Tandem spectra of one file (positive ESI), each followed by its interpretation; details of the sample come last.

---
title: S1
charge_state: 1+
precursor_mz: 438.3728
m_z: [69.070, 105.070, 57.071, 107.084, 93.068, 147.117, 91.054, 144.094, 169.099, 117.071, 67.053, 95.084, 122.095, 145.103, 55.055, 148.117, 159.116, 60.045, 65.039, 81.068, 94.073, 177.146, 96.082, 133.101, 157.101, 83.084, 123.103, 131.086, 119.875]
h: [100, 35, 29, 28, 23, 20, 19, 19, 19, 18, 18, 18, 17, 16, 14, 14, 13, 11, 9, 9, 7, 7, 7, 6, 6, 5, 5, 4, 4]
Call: Ion formula probably C30H48NO+. This scan alone may not settle the call. Retention time: 783 s.

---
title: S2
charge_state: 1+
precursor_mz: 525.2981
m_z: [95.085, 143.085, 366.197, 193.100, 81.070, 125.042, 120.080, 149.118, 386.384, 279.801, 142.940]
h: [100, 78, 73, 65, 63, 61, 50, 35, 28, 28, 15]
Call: Low-mass fragments fit 149.118 C7H17O3+, 143.085 C11H11+, 95.085 C7H11+, 81.070 C6H9+. Retention time: 784 s.

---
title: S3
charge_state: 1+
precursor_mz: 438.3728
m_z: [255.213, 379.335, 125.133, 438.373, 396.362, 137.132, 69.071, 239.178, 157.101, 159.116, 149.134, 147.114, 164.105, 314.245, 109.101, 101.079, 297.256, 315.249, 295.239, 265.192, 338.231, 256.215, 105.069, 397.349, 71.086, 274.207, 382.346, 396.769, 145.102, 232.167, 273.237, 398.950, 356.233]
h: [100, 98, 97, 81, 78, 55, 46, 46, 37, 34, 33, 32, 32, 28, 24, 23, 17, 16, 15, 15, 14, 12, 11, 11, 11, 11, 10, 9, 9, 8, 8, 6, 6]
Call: Mass differences fit C2H2O to 396.362. Ion formula probably C30H48NO+. This scan alone may not settle the call. Retention time: 784 s.

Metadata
Organism or sample type: Tunicata
Mass spectrometer: 6545 Q-TOF LC/MS
Preparation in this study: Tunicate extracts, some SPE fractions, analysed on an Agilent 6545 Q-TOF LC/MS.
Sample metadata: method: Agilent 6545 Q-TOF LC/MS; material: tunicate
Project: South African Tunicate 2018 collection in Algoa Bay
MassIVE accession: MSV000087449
